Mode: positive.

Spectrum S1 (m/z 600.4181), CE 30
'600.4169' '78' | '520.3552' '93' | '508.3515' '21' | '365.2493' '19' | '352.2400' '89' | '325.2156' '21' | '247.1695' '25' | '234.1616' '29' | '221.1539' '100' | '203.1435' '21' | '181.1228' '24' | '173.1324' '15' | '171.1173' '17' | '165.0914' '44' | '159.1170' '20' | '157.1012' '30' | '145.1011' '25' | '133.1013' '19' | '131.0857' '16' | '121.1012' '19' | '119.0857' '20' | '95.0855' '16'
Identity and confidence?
By mass alone: 173.1324 C13H17+, 171.1173 C13H15+, 165.0914 C10H13O2+, 159.1170 C12H15+, 157.1012 C12H13+, 145.1011 C11H13+, 133.1013 C10H13+, 131.0857 C10H11+, 119.0857 C9H11+, 95.0855 C7H11+. RT 174 s.

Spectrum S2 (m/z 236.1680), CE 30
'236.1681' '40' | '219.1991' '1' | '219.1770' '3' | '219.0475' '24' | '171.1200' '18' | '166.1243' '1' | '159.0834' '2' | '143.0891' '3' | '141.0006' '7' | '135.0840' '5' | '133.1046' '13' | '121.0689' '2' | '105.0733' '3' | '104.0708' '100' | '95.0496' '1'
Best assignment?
Formula candidates: C11H26NO2S+ (score 0.71, explains 64%). Top candidate: [M+H]+ of C11H25NO2S. Under C11H26NO2S+: peaks explained: 171.1200 C10H19S+, 135.0840 C6H15OS+, 133.1046 C7H17S+, 104.0708 C4H10NO2+. RT 172 s.

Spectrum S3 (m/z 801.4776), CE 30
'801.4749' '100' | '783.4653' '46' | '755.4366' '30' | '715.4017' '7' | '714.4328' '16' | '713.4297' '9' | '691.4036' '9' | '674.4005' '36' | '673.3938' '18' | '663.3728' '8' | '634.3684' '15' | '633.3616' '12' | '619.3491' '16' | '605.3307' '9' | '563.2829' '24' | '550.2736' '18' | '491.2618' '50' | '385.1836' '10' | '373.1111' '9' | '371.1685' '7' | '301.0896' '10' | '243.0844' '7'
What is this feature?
Losses from the precursor: C2H6O to 755.4366. RT 174 s.

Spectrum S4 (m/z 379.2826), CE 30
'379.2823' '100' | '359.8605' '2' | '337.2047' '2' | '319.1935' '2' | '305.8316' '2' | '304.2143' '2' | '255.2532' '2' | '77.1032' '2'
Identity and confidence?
The ion is C21H40NaO4+. Another ion of the same compound would help confirm this. RT 167 s.

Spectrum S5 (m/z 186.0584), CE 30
'186.0584' '100' <C8H12NO2S+ (precursor)> | '168.0479' '2' <C8H10NOS+ (loss of H2O)> | '106.0653' '6' <C7H8N+ (loss of CH4O2S)> | '93.0576' '1' <C6H7N+•>
Identity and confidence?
Ion formula probably C8H12NO2S+. This spectrum alone may not be enough to confirm it. Estimated probability 0.82. RT 168 s.

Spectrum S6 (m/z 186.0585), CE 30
'186.0584' '100' <C8H12NO2S+ (precursor)> | '168.0478' '2' <C8H10NOS+ (loss of H2O)> | '106.0653' '6' <C7H8N+ (loss of CH4O2S)> | '93.0576' '1' <C6H7N+•>
Identity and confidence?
Ion formula probably C8H12NO2S+. This spectrum alone may not be enough to confirm it. Estimated probability 0.81. RT 172 s.

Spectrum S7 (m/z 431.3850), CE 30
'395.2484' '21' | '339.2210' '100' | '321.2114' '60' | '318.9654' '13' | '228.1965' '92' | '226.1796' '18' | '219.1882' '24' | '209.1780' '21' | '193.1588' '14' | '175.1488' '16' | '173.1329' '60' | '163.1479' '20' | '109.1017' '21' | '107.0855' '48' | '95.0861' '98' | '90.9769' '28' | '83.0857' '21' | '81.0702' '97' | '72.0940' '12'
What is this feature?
By mass alone: 173.1329 C13H17+, 163.1479 C12H19+, 109.1017 C8H13+, 107.0855 C8H11+, 95.0861 C7H11+, 83.0857 C6H11+, 81.0702 C6H9+. RT 172 s.

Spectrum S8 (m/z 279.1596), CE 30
'205.0863' '2' | '149.0236' '100' <C8H5O3+ (loss of C8H18O)> | '80.9479' '1'
Best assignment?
Tentatively Dibutyl phthalate, CCCCOC(=O)c1ccccc1C(=O)OCCCC or a related isomer (C16H22O4, [M+H]+). Likely class: Benzene and substituted derivatives. Estimated probability 0.61. RT 171 s.
Possible structures for C16H22O4 [M+H]+ (probability): Dibutyl phthalate, CCCCOC(=O)c1ccccc1C(=O)OCCCC 48% | Diisobutyl phthalate, CC(C)COC(=O)c1ccccc1C(=O)OCC(C)C 6% | Octyl hydrogen phthalate, CCCCCCCCOC(=O)c1ccccc1C(=O)O 5% | Butyl isobutyl phthalate, CCCCOC(=O)c1ccccc1C(=O)OCC(C)C 4% | not listed 37%

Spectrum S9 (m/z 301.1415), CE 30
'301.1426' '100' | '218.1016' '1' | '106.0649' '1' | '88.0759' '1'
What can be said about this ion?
The ion is C16H22NaO4+. Another ion of the same compound would help confirm this. RT 165 s.

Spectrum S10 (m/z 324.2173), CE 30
'304.2141' '3' | '205.0870' '16' | '167.0974' '2' | '149.0237' '100' <C8H5O3+ (loss of C10H25NO)>
What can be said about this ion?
C18H30NO4+; most likely C18H26O4 as [M+NH4]+. No structure assigned. Likely class: Benzene and substituted derivatives. Estimated probability 0.96. RT 174 s.
Possible structures for C18H26O4 [M+NH4]+ (probability): 1-O-butyl 2-O-hexyl benzene-1,2-dicarboxylate, CCCCCCOC(=O)c1ccccc1C(=O)OCCCC 13% | not listed 87%

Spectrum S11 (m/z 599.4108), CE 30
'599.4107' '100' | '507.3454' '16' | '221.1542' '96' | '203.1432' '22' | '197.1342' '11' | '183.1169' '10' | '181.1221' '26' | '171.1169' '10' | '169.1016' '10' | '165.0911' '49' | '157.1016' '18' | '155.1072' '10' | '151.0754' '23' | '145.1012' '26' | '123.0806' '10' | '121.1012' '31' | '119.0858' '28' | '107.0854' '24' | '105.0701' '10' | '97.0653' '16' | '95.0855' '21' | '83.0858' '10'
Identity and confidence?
By mass alone: 171.1169 C13H15+, 169.1016 C13H13+, 157.1016 C12H13+, 155.1072 C9H15O2+, 145.1012 C11H13+, 123.0806 C8H11O+, 119.0858 C9H11+, 107.0854 C8H11+, 105.0701 C8H9+, 97.0653 C6H9O+, 95.0855 C7H11+, 83.0858 C6H11+. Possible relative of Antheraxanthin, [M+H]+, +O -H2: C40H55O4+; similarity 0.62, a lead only. RT 164 s.

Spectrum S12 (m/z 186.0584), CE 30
'186.0583' '100' <C8H12NO2S+ (precursor)> | '168.0478' '2' <C8H10NOS+ (loss of H2O)> | '106.0653' '6' <C7H8N+ (loss of CH4O2S)> | '93.0574' '1' <C6H7N+•>
What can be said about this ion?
Ion formula probably C8H12NO2S+. This spectrum alone may not be enough to confirm it. Estimated probability 0.82. RT 170 s.

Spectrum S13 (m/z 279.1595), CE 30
'205.0862' '2' | '149.0235' '100' <C8H5O3+ (loss of C8H18O)>
Annotation?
Tentatively Dibutyl phthalate, CCCCOC(=O)c1ccccc1C(=O)OCCCC or a related isomer (C16H22O4, [M+H]+). Likely class: Benzene and substituted derivatives. Estimated probability 0.62. RT 173 s.
Possible structures for C16H22O4 [M+H]+ (probability): Dibutyl phthalate, CCCCOC(=O)c1ccccc1C(=O)OCCCC 48% | Diisobutyl phthalate, CC(C)COC(=O)c1ccccc1C(=O)OCC(C)C 7% | Octyl hydrogen phthalate, CCCCCCCCOC(=O)c1ccccc1C(=O)O 6% | Butyl isobutyl phthalate, CCCCOC(=O)c1ccccc1C(=O)OCC(C)C 3% | not listed 36%

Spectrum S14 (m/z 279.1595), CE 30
'205.0867' '2' | '149.0236' '100' <C8H5O3+ (loss of C8H18O)>
What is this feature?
Tentatively Dibutyl phthalate, CCCCOC(=O)c1ccccc1C(=O)OCCCC or a related isomer (C16H22O4, [M+H]+). Likely class: Benzene and substituted derivatives. Estimated probability 0.61. RT 166 s.
Possible structures for C16H22O4 [M+H]+ (probability): Dibutyl phthalate, CCCCOC(=O)c1ccccc1C(=O)OCCCC 48% | Diisobutyl phthalate, CC(C)COC(=O)c1ccccc1C(=O)OCC(C)C 7% | Octyl hydrogen phthalate, CCCCCCCCOC(=O)c1ccccc1C(=O)O 6% | Butyl isobutyl phthalate, CCCCOC(=O)c1ccccc1C(=O)OCC(C)C 3% | not listed 36%

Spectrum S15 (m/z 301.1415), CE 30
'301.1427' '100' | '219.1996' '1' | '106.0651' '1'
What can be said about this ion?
The ion is C16H22NaO4+. Another ion of the same compound would help confirm this. RT 170 s.

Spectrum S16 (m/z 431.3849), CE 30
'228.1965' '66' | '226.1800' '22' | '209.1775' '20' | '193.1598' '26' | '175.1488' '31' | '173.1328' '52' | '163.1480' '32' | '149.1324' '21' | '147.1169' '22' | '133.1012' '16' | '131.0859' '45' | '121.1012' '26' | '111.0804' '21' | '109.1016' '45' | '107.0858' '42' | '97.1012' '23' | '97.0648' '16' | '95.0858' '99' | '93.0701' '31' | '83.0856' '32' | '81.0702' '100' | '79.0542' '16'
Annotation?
Formula candidates: C24H51N2O4+ (score 0.80, explains 96%). Under C24H51N2O4+: fragment formulas: 228.1965 C13H26NO2+, 226.1800 C13H24NO2+, 193.1598 C13H21O+, 175.1488 C13H19+, 173.1328 C13H17+, 163.1480 C12H19+, 149.1324 C11H17+, 147.1169 C11H15+, 133.1012 C10H13+, 131.0859 C10H11+, 111.0804 C7H11O+, 109.1016 C8H13+, 107.0858 C8H11+, 97.1012 C7H13+, 97.0648 C6H9O+, 95.0858 C7H11+, 93.0701 C7H9+, 83.0856 C6H11+, 81.0702 C6H9+, 79.0542 C6H7+. RT 169 s.

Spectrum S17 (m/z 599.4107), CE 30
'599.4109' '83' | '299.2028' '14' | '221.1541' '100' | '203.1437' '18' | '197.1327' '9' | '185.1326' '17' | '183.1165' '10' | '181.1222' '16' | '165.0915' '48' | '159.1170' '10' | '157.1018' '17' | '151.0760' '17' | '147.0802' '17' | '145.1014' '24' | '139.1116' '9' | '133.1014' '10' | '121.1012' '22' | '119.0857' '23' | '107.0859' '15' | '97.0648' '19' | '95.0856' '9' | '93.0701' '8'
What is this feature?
By mass alone: 165.0915 C10H13O2+, 159.1170 C12H15+, 157.1018 C12H13+, 151.0760 C9H11O2+, 147.0802 C10H11O+, 145.1014 C11H13+, 139.1116 C9H15O+, 133.1014 C10H13+, 119.0857 C9H11+, 107.0859 C8H11+, 97.0648 C6H9O+, 95.0856 C7H11+, 93.0701 C7H9+. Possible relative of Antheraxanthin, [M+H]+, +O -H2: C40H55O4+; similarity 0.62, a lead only. RT 167 s.

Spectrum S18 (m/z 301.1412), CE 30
'301.1430' '100' <C16H22NaO4+ (precursor)> | '266.8457' '1' | '245.0762' '1' | '121.1009' '1' | '117.1398' '1' | '106.0651' '1' | '93.0697' '3' <C7H9+>
What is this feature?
Tentatively Dibutyl phthalate, CCCCOC(=O)c1ccccc1C(=O)OCCCC or a related isomer (C16H22O4, [M+Na]+). Likely class: Benzene and substituted derivatives. Another ion of the same compound would help confirm this. Estimated probability 0.58. RT 173 s.

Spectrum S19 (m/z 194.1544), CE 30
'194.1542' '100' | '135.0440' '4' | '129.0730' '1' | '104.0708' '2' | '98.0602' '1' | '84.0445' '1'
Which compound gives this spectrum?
Ion formula probably C12H20NO+. This spectrum alone may not be enough to confirm it. RT 172 s.

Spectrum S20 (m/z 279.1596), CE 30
'205.0860' '2' | '149.0236' '100' <C8H5O3+ (loss of C8H18O)>
Which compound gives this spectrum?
Tentatively Dibutyl phthalate, CCCCOC(=O)c1ccccc1C(=O)OCCCC or a related isomer (C16H22O4, [M+H]+). Likely class: Benzene and substituted derivatives. Estimated probability 0.61. RT 168 s.
Possible structures for C16H22O4 [M+H]+ (probability): Dibutyl phthalate, CCCCOC(=O)c1ccccc1C(=O)OCCCC 47% | Diisobutyl phthalate, CC(C)COC(=O)c1ccccc1C(=O)OCC(C)C 6% | Octyl hydrogen phthalate, CCCCCCCCOC(=O)c1ccccc1C(=O)O 5% | not listed 42%

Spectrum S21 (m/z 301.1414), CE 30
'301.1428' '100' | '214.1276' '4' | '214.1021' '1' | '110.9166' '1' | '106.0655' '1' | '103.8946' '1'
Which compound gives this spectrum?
The ion is C16H22NaO4+. Another ion of the same compound would help confirm this. RT 167 s.

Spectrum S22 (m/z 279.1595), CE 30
'205.0861' '2' | '149.0236' '100' <C8H5O3+ (loss of C8H18O)> | '80.9480' '2'
Which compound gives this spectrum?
Tentatively Dibutyl phthalate, CCCCOC(=O)c1ccccc1C(=O)OCCCC or a related isomer (C16H22O4, [M+H]+). Likely class: Benzene and substituted derivatives. Estimated probability 0.61. RT 164 s.
Possible structures for C16H22O4 [M+H]+ (probability): Dibutyl phthalate, CCCCOC(=O)c1ccccc1C(=O)OCCCC 48% | Diisobutyl phthalate, CC(C)COC(=O)c1ccccc1C(=O)OCC(C)C 5% | Octyl hydrogen phthalate, CCCCCCCCOC(=O)c1ccccc1C(=O)O 5% | Butyl isobutyl phthalate, CCCCOC(=O)c1ccccc1C(=O)OCC(C)C 4% | not listed 38%

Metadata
Species: Arabidopsis thaliana
Acquired on: Thermo Q Exactive HF hybrid Orbitrap
Run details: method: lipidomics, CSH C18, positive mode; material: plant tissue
Dataset: Arabidopsis Nit1 knockout metabolomics
